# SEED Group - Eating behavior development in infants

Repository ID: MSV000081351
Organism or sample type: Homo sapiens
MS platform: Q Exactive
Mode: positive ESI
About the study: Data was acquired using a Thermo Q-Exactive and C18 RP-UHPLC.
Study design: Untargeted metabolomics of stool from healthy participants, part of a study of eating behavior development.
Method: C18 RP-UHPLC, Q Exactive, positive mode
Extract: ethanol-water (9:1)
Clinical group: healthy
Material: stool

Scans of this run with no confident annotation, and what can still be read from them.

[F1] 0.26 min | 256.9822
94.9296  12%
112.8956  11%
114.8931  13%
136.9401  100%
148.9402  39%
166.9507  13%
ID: Reads as inorganic or metal-containing ion.

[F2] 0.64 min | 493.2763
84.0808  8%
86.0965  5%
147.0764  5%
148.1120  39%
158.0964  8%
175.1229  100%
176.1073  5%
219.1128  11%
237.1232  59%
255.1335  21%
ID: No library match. Formula candidates: C22H41N2O10+ 0.14. Small ions: 158.0964 C11H12N+, 148.1120 C10H14N+, 84.0808 C5H10N+.

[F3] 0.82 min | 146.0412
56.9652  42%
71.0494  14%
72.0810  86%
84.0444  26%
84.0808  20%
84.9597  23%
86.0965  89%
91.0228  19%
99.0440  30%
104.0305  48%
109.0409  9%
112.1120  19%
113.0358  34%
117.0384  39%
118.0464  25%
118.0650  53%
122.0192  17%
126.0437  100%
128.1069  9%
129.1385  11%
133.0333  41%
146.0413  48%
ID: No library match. No formula scored well. Mass differences fit CO to 118.0464, C2H2O to 104.0305. Small ions: 71.0494 C4H7O+.

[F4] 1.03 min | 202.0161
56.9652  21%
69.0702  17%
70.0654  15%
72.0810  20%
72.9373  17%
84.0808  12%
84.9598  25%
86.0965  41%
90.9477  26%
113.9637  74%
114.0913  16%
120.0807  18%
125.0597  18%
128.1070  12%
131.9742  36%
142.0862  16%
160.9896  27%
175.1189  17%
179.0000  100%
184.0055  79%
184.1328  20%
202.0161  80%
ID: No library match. No formula scored well. Mass differences fit H2O to 184.0055.

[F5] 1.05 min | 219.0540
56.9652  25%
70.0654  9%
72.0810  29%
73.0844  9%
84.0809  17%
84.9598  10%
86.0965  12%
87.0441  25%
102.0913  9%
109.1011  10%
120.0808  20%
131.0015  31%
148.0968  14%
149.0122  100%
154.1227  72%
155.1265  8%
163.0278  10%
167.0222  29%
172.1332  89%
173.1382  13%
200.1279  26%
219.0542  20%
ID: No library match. No formula scored well. Small ions: 102.0913 C5H12NO+, 87.0441 C4H7O2+, 86.0965 C5H12N+, 84.0809 C5H10N+, 72.0810 C4H10N+, 70.0654 C4H8N+.

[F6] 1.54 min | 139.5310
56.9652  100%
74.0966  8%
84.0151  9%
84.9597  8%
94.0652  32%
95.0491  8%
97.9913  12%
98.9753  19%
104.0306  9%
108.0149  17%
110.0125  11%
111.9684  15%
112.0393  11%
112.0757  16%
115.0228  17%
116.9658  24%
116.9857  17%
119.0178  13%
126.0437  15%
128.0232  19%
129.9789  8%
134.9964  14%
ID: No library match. No formula scored well.

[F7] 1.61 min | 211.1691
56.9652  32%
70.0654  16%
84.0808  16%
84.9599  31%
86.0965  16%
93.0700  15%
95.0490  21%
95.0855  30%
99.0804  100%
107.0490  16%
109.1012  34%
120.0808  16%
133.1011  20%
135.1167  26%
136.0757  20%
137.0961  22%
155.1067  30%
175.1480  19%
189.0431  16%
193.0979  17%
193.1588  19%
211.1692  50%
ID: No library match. No formula scored well. Mass differences fit H2O to 193.1588, 2 H2O to 175.1480, C4H8 to 155.1067. Small ions: 155.1067 C9H15O2+, 137.0961 C9H13O+, 135.1167 C10H15+, 109.1012 C8H13+, 99.0804 C6H11O+, 95.0855 C7H11+, 93.0700 C7H9+.

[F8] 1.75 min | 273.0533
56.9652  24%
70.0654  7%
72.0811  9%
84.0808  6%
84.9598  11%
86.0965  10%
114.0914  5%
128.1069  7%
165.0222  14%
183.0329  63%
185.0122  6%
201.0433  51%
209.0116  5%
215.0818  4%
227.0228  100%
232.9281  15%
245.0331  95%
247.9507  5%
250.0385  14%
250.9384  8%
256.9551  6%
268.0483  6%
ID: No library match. No formula scored well. Small ions: 114.0914 C6H12NO+, 84.0808 C5H10N+, 72.0811 C4H10N+, 70.0654 C4H8N+.

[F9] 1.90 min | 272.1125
70.0655  63% = C4H8N+
72.0811  54% = C4H10N+
84.0809  35% = C5H10N+ loss of C7H8O6
84.9598  44%
86.0965  64% = C5H12N+ loss of C7H6O6
99.0441  28% = C5H7O2+ loss of C7H11NO4
120.0443  30% = C7H6NO+ loss of C5H12O5
128.1070  29% = C7H14NO+ loss of C5H4O5
129.1019  24%
132.0444  80% = C8H6NO+ loss of C4H12O5
150.0550  86% = C8H8NO2+ loss of C4H10O4
192.9106  48%
200.0712  21% = C12H10NO2+ loss of H8O4
203.0590  39%
210.9210  22%
218.0816  84% = C12H12NO3+ loss of 3 H2O
220.9055  22%
248.0234  34%
248.9006  36%
254.1021  30% = C12H16NO5+ loss of H2O
266.0333  28%
272.1115  100% = C12H18NO6+ precursor
ID: Likely formula C12H17NO6 ([M+H]+, ion C12H18NO6+).
Chance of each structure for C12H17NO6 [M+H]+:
- O=C(O)c1ccccc1NCC(O)C(O)C(O)CO, p=0.39
- other, p=0.61

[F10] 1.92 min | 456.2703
70.0655  16% = C4H8N+
72.0810  12% = C4H10N+
84.0809  18% = C5H10N+
86.0965  12% = C5H12N+
114.0918  6% = C6H12NO+
144.1016  6% = C7H14NO2+
149.0599  7% = C9H9O2+
150.0920  5% = C9H12NO+
180.1026  6% = C10H14NO2+
198.1124  24% = C10H16NO3+
206.1177  100% = C12H16NO2+
215.1388  7% = C10H19N2O3+
216.1234  71% = C10H18NO4+
234.1337  33% = C10H20NO5+
275.1759  9% = C16H23N2O2+ loss of C6H15NO5
277.1906  51% = C16H25N2O2+ loss of C6H13NO5
294.2178  5% = C16H28N3O2+ loss of C6H10O5
373.1761  11%
420.2498  13% = C22H34N3O5+ loss of 2 H2O
438.2590  7% = C22H36N3O6+ loss of H2O
439.1655  6%
456.2728  48% = C22H38N3O7+ precursor
ID: Tentative composition C22H38N3O7+.

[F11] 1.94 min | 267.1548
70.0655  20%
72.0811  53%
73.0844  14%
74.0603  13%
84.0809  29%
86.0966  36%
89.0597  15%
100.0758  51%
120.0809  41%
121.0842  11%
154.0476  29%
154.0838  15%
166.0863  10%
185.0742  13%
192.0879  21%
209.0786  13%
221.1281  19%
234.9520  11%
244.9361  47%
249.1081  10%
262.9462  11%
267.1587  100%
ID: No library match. No formula scored well. Small ions: 100.0758 C5H10NO+, 89.0597 C4H9O2+, 86.0966 C5H12N+, 84.0809 C5H10N+, 74.0603 C3H8NO+, 72.0811 C4H10N+, 70.0655 C4H8N+.

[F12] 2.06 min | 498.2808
70.0655  15% = C4H8N+
72.0810  12% = C4H10N+
84.0808  16% = C5H10N+
86.0965  23% = C5H12N+
99.0445  8% = C5H7O2+
114.0914  30% = C6H12NO+
116.0709  10% = C5H10NO2+
131.1181  8% = C6H15N2O+
136.0760  8% = C8H10NO+
143.1180  15% = C7H15N2O+
166.0865  24% = C9H12NO2+
169.1337  8% = C9H17N2O+
206.1178  42% = C12H16NO2+
279.1693  16% = C15H23N2O3+
297.1595  9%
319.2014  100% = C18H27N2O3+ loss of C6H13NO5
320.2062  9%
414.2419  21%
444.2528  17%
462.2596  7% = C24H36N3O6+ loss of 2 H2O
480.2700  9% = C24H38N3O7+ loss of H2O
498.2817  33% = C24H40N3O8+ precursor
ID: Tentative composition C24H40N3O8+.

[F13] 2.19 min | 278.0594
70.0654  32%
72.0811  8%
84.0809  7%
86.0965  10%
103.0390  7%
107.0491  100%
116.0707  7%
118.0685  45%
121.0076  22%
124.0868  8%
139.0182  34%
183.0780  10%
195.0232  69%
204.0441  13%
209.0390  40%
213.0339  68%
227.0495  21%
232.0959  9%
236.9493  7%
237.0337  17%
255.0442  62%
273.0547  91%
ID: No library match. No formula scored well. Small ions: 124.0868 C6H10N3+, 107.0491 C7H7O+, 72.0811 C4H10N+, 70.0654 C4H8N+.

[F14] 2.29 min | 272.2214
58.0656  95% = C3H8N+
60.0448  5% = C2H6NO+
70.0654  15% = C4H8N+
72.0811  13% = C4H10N+
81.0701  10% = C6H9+ loss of C9H21NO3
84.0809  19% = C5H10N+ loss of C10H20O3
85.0649  7% = C5H9O+ loss of C10H21NO2
86.0965  17% = C5H12N+ loss of C10H18O3
95.0855  5% = C7H11+ loss of C8H19NO3
115.0392  6% = C5H7O3+ loss of C10H23N
115.0754  42% = C6H11O2+ loss of C9H19NO
123.1168  32% = C9H15+ loss of C6H15NO3
129.1022  6%
132.1019  20% = C6H14NO2+ loss of C9H16O
140.1434  8% = C9H18N+ loss of C6H12O3
172.1333  67% = C9H18NO2+ loss of C6H12O
227.0591  6%
245.0676  6%
249.0247  7%
266.1257  4%
267.0344  6%
272.2219  100% = C15H30NO3+ precursor
ID: Likely formula C15H29NO3 ([M+H]+, ion C15H30NO3+).

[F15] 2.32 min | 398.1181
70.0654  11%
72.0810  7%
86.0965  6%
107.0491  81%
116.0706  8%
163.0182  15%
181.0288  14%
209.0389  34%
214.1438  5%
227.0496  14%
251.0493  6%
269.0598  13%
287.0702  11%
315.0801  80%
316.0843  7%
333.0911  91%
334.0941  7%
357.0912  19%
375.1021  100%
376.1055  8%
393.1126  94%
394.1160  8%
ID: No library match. No formula scored well. Small ions: 116.0706 C5H10NO2+, 107.0491 C7H7O+, 86.0965 C5H12N+, 72.0810 C4H10N+, 70.0654 C4H8N+.

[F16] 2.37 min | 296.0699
70.0655  19% = C4H8N+
72.0811  17% = C4H10N+
84.0809  28% = C5H10N+
86.0965  53%
87.0442  11% = C4H7O2+
89.0598  11% = C4H9O2+
103.0390  10% = C4H7O3+ loss of C8H7N3OS
104.0530  10% = C4H10NS+ loss of C8H4N2O4
107.0491  16% = C7H7O+ loss of C5H7N3O3S
120.0808  23% = C8H10N+ loss of C4H4N2O4S
130.0863  9%
134.0964  30% = C9H12N+ loss of C3H2N2O4S
136.0758  100% = C8H10NO+ loss of C4H4N2O3S
137.0794  12%
195.0219  8% = C8H7N2O2S+ loss of C4H7NO2
213.0334  9% = C8H9N2O3S+ loss of C4H5NO
223.0640  7%
249.0432  35%
255.0442  13% = C10H11N2O4S+ loss of C2H3N
267.0536  39%
268.0555  8%
273.0544  27%
ID: Tentative composition C12H14N3O4S+.

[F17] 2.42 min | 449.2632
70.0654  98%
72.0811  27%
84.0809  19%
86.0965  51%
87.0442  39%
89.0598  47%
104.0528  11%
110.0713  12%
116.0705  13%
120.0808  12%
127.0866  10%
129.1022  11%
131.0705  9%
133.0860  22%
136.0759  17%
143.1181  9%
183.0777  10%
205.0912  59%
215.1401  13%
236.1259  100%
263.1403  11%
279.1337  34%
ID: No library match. No formula scored well. Small ions: 143.1181 C7H15N2O+, 136.0759 C8H10NO+, 133.0860 C6H13O3+, 131.0705 C6H11O3+, 129.1022 C6H13N2O+, 127.0866 C6H11N2O+, 120.0808 C8H10N+, 116.0705 C5H10NO2+, 89.0598 C4H9O2+, 87.0442 C4H7O2+, 86.0965 C5H12N+, 84.0809 C5H10N+, 72.0811 C4H10N+, 70.0654 C4H8N+.

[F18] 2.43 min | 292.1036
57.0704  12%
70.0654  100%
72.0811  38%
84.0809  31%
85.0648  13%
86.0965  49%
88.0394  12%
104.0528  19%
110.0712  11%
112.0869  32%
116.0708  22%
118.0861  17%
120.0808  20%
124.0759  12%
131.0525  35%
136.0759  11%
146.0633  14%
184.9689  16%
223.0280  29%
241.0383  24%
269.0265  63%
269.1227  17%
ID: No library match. No formula scored well. Mass differences fit C6H8O6 to 116.0708. Small ions: 124.0759 C7H10NO+, 118.0861 C5H12NO2+, 116.0708 C5H10NO2+, 110.0712 C5H8N3+, 88.0394 C3H6NO2+, 86.0965 C5H12N+, 85.0648 C5H9O+, 84.0809 C5H10N+, 72.0811 C4H10N+, 70.0654 C4H8N+, 57.0704 C4H9+.

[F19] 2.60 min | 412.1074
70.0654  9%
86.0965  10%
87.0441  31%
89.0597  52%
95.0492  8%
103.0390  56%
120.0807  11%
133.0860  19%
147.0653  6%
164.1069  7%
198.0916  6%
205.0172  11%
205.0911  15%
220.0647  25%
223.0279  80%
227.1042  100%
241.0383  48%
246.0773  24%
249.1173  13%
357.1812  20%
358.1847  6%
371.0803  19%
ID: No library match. No formula scored well. Small ions: 133.0860 C6H13O3+, 120.0807 C8H10N+, 103.0390 C4H7O3+, 95.0492 C6H7O+, 89.0597 C4H9O2+, 87.0441 C4H7O2+, 86.0965 C5H12N+, 70.0654 C4H8N+.

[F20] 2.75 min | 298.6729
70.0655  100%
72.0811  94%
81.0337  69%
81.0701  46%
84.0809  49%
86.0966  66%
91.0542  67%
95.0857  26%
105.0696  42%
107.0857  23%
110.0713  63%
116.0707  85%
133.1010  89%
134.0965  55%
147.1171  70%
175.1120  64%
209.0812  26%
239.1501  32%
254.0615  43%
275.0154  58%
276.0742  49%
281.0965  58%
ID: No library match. No formula scored well. Small ions: 95.0857 C7H11+, 91.0542 C7H7+, 86.0966 C5H12N+, 84.0809 C5H10N+, 81.0701 C6H9+, 81.0337 C5H5O+, 72.0811 C4H10N+, 70.0655 C4H8N+.

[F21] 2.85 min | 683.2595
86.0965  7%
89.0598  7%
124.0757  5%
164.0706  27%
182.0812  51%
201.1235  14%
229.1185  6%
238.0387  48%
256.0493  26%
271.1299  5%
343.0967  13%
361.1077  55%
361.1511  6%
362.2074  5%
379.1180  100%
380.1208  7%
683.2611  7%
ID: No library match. Formula candidates: C26H43N4O17+ 0.32; C30H45N4O10P2+ 0.20. Small ions: 124.0757 C7H10NO+, 89.0598 C4H9O2+, 86.0965 C5H12N+.

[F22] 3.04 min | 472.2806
59.0496  6% = C3H7O+
70.0654  7% = C4H8N+
72.0810  11% = C4H10N+
84.0809  5% = C5H10N+
86.0965  18% = C5H12N+
87.0441  8% = C4H7O2+
89.0597  11%
103.0754  5% = C5H11O2+
107.0491  14% = C7H7O+
133.0859  5%
137.0597  9% = C8H9O2+
149.0598  7% = C9H9O2+
179.0704  4% = C10H11O3+
206.1177  100% = C12H16NO2+
207.1207  5%
229.1547  4% = C11H21N2O3+
250.1438  11% = C14H20NO3+
315.1562  5%
455.2542  13% = C26H35N2O5+ loss of NH3
472.2808  61% = C26H38N3O5+ precursor
ID: Likely formula C26H37N3O5 ([M+H]+, ion C26H38N3O5+).
Chance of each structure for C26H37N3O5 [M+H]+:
- COc1cc(CCC(=O)NCCCCNCCCNC(=O)CCc2ccc(O)cc2)ccc1O (in silico), p=0.18
- other, p=0.82
